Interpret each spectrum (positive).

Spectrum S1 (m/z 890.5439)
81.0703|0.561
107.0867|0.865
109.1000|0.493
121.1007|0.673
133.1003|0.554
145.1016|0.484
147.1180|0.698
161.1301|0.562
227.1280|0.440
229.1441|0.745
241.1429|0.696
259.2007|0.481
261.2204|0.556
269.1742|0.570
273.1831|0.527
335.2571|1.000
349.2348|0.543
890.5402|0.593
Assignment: Best ion formula, uncertain: C45H80NO16+. This scan alone may not settle the call. Retention time: 8.0 min.
Assigned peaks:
m/z 890.5402 precursor
m/z 349.2348 C21H33O4+
m/z 335.2571 C21H35O3+
m/z 273.1831 C18H25O2+
m/z 269.1742 C15H25O4+
m/z 261.2204 C18H29O+
m/z 241.1429 C13H21O4+
m/z 229.1441 C12H21O4+
m/z 227.1280 C12H19O4+
m/z 147.1180 C11H15+
m/z 145.1016 C11H13+
m/z 109.1000 C8H13+
m/z 107.0867 C8H11+
m/z 81.0703 C6H9+

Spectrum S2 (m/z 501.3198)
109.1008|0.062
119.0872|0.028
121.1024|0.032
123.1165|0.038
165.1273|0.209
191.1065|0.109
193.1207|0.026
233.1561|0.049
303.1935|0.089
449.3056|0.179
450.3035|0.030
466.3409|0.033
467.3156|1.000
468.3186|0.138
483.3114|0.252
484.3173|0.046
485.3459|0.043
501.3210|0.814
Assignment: Best ion formula, uncertain: C30H45O6+. Retention time: 7.9 min.

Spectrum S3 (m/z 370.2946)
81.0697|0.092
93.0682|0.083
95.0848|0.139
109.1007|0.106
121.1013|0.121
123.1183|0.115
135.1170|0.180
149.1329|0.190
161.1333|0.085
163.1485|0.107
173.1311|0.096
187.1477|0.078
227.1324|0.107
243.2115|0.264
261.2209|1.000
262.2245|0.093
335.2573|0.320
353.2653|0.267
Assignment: Ion C21H40NO4+, likely [M+NH4]+ of C21H36O4; structure open. Retention time: 7.9 min.
Assigned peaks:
m/z 353.2653 C21H37O4+ loss of NH3
m/z 335.2573 C21H35O3+ loss of H2O + NH3
m/z 261.2209 C18H29O+
m/z 243.2115 C18H27+
m/z 187.1477 C14H19+
m/z 173.1311 C13H17+
m/z 163.1485 C12H19+
m/z 161.1333 C12H17+
m/z 149.1329 C11H17+
m/z 135.1170 C10H15+
m/z 123.1183 C9H15+
m/z 109.1007 C8H13+
m/z 95.0848 C7H11+
m/z 93.0682 C7H9+
m/z 81.0697 C6H9+

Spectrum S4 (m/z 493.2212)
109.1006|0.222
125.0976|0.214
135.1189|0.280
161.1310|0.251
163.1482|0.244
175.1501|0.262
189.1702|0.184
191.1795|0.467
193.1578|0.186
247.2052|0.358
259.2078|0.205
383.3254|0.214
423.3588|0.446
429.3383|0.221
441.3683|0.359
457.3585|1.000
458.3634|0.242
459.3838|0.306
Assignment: Best ion formula, uncertain: C29H33O7+. This scan alone may not settle the call. Some main peaks are unassigned, so the spectrum may be mixed. Retention time: 7.7 min.

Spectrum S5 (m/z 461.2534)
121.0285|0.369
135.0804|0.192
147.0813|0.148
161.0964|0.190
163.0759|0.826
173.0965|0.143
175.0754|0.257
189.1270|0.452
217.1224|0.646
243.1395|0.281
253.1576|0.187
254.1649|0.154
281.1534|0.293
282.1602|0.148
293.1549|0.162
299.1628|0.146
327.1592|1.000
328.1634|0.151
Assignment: Ion C26H37O7+, likely [M+H]+ of C26H36O7; structure open. Retention time: 7.9 min.
Assigned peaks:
m/z 327.1592 C20H23O4+
m/z 299.1628 C19H23O3+
m/z 281.1534 C19H21O2+
m/z 253.1576 C18H21O+
m/z 243.1395 C16H19O2+
m/z 217.1224 C14H17O2+
m/z 189.1270 C13H17O+
m/z 175.0754 C11H11O2+
m/z 173.0965 C12H13O+
m/z 163.0759 C10H11O2+
m/z 161.0964 C11H13O+
m/z 147.0813 C10H11O+
m/z 135.0804 C9H11O+
m/z 121.0285 C7H5O2+

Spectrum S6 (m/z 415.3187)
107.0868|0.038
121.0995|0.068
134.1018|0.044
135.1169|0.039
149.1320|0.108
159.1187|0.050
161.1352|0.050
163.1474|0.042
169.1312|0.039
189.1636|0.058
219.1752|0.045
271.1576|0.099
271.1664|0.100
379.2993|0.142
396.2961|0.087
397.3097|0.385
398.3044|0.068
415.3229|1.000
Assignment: Best ion formula, uncertain: C27H43O3+. Retention time: 8.0 min.
Assigned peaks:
m/z 415.3229 precursor
m/z 397.3097 C27H41O2+ loss of H2O
m/z 379.2993 C27H39O+ loss of 2 H2O
m/z 271.1664 C18H23O2+
m/z 219.1752 C15H23O+
m/z 189.1636 C14H21+
m/z 163.1474 C12H19+
m/z 149.1320 C11H17+
m/z 135.1169 C10H15+
m/z 107.0868 C8H11+
Chance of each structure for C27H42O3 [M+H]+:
0.13 delta7-Dafachronic acid, CC(CCCC(C)C1CCC2C3=CCC4CC(=O)CCC4(C)C3CCC21C)C(=O)O
0.06 25-hydroxy-24-oxocalciol, C=C1CCC(O)CC1=CC=C1CCCC2(C)C1CCC2C(C)CCC(=O)C(C)(C)O
0.05 16-Dehydroepicalcitriol, C=C1C(=CC=C2CCCC3(C)C(C(C)CCCC(C)(C)O)=CCC23)CC(O)CC1O
0.76 none of these

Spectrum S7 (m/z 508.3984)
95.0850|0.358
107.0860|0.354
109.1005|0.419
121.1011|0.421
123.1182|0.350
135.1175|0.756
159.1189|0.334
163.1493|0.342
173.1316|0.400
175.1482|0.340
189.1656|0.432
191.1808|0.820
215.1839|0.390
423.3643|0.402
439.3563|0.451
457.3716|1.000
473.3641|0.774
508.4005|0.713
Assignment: Ion C30H54NO5+, likely [M+NH4]+ of C30H50O5; structure open. Retention time: 8.0 min.
Assigned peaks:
m/z 508.4005 precursor
m/z 473.3641 C30H49O4+ loss of H2O + NH3
m/z 191.1808 C14H23+
m/z 189.1656 C14H21+
m/z 175.1482 C13H19+
m/z 173.1316 C13H17+
m/z 163.1493 C12H19+
m/z 135.1175 C10H15+
m/z 123.1182 C9H15+
m/z 109.1005 C8H13+
m/z 107.0860 C8H11+
m/z 95.0850 C7H11+

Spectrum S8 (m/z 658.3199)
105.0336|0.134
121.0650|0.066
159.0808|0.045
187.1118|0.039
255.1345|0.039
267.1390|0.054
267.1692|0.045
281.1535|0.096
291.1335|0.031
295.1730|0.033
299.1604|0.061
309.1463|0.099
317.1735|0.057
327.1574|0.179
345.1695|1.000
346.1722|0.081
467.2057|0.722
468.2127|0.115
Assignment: Ion C35H48NO11+, likely [M+NH4]+ of C35H44O11; structure open. This scan alone may not settle the call. Retention time: 7.9 min.
Assigned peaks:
m/z 467.2057 C27H31O7+
m/z 345.1695 C20H25O5+
m/z 327.1574 C20H23O4+
m/z 317.1735 C19H25O4+
m/z 309.1463 C20H21O3+
m/z 299.1604 C19H23O3+
m/z 281.1535 C19H21O2+
m/z 267.1390 C18H19O2+
m/z 159.0808 C11H11O+
m/z 121.0650 C8H9O+
m/z 105.0336 C7H5O+

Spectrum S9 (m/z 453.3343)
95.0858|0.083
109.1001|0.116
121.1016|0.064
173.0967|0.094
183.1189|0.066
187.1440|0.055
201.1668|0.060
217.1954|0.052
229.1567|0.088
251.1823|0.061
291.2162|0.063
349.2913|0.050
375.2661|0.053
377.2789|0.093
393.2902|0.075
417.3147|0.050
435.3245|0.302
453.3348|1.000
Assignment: Best ion formula, uncertain: C30H45O3+. Retention time: 8.0 min.
Assigned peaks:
m/z 453.3348 precursor
m/z 435.3245 C30H43O2+ loss of H2O
m/z 417.3147 C30H41O+ loss of 2 H2O
m/z 377.2789 C27H37O+ loss of C3H8O2
m/z 375.2661 C27H35O+ loss of C3H10O2
m/z 349.2913 C26H37+
m/z 229.1567 C16H21O+
m/z 217.1954 C16H25+
m/z 173.0967 C12H13O+
m/z 109.1001 C8H13+
m/z 95.0858 C7H11+

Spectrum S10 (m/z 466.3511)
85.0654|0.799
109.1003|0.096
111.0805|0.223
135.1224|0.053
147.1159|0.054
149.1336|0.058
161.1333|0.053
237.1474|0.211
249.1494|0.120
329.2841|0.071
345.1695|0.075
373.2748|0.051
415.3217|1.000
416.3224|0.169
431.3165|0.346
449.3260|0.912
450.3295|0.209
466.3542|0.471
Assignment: Ion C27H48NO5+, likely [M+NH4]+ of C27H44O5; structure open. Retention time: 8.0 min.
Assigned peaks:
m/z 466.3542 precursor
m/z 449.3260 C27H45O5+ loss of NH3
m/z 431.3165 C27H43O4+ loss of H2O + NH3
m/z 373.2748 C24H37O3+ loss of C3H11NO2
m/z 329.2841 C23H37O+
m/z 249.1494 C15H21O3+
m/z 237.1474 C14H21O3+
m/z 161.1333 C12H17+
m/z 149.1336 C11H17+
m/z 147.1159 C11H15+
m/z 111.0805 C7H11O+
m/z 109.1003 C8H13+
m/z 85.0654 C5H9O+

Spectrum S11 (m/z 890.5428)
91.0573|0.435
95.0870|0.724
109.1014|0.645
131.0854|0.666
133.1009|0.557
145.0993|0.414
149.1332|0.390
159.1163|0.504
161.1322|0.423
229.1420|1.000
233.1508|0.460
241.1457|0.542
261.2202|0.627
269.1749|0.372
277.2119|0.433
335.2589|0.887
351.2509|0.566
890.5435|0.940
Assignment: Best ion formula, uncertain: C45H80NO16+. Retention time: 7.7 min.
Assigned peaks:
m/z 890.5435 precursor
m/z 351.2509 C21H35O4+
m/z 335.2589 C21H35O3+
m/z 269.1749 C15H25O4+
m/z 261.2202 C18H29O+
m/z 233.1508 C15H21O2+
m/z 229.1420 C12H21O4+
m/z 161.1322 C12H17+
m/z 159.1163 C12H15+
m/z 149.1332 C11H17+
m/z 145.0993 C11H13+
m/z 131.0854 C10H11+
m/z 109.1014 C8H13+
m/z 95.0870 C7H11+

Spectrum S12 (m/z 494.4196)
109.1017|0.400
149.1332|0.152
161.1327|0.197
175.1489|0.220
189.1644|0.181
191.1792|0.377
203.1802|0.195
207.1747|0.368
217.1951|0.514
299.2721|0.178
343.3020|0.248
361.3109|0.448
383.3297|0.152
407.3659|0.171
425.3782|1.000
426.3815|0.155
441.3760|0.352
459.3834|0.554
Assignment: Ion C30H56NO4+, likely [M+NH4]+ of C30H52O4; structure open. Likely class: Prenol lipids. Retention time: 7.8 min.
Assigned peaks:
m/z 459.3834 C30H51O3+ loss of H2O + NH3
m/z 441.3760 C30H49O2+ loss of 2 H2O + NH3
m/z 383.3297 C27H43O+
m/z 361.3109 C24H41O2+
m/z 217.1951 C16H25+
m/z 207.1747 C14H23O+
m/z 203.1802 C15H23+
m/z 191.1792 C14H23+
m/z 189.1644 C14H21+
m/z 175.1489 C13H19+
m/z 161.1327 C12H17+
m/z 149.1332 C11H17+
m/z 109.1017 C8H13+

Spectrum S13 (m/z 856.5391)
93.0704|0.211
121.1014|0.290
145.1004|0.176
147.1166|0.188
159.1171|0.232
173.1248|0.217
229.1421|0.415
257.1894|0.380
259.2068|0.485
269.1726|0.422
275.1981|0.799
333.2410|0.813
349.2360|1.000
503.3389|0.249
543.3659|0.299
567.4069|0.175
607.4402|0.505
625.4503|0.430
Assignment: By mass alone: 93.0704 C7H9+. No confident formula. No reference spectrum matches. Retention time: 8.1 min.

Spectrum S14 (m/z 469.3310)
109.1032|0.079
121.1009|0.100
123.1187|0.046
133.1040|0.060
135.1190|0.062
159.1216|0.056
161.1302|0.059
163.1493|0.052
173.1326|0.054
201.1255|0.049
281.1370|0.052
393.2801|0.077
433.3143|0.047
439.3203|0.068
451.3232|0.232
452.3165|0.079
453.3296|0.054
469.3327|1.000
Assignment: Best ion formula, uncertain: C30H45O4+. Retention time: 8.0 min.

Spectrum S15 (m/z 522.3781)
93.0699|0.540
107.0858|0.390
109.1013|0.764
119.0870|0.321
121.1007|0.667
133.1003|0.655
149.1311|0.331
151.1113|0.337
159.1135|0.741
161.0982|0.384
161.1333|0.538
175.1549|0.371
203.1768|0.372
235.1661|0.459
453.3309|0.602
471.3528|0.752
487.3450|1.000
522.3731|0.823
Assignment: Best ion formula, uncertain: C30H52NO6+. Retention time: 7.7 min.
Assigned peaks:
m/z 522.3731 precursor
m/z 487.3450 C30H47O5+ loss of H2O + NH3
m/z 235.1661 C15H23O2+
m/z 203.1768 C15H23+
m/z 161.1333 C12H17+
m/z 151.1113 C10H15O+
m/z 149.1311 C11H17+
m/z 119.0870 C9H11+
m/z 109.1013 C8H13+
m/z 107.0858 C8H11+
m/z 93.0699 C7H9+

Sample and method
Species: Euphorbia cyparissias
Acquired on: Maxis II q-TOF
Preparation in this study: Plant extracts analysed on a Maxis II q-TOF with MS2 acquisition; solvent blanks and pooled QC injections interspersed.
Data set: Various plant parts
Keywords: Euphorbia, LC-MS
Accession: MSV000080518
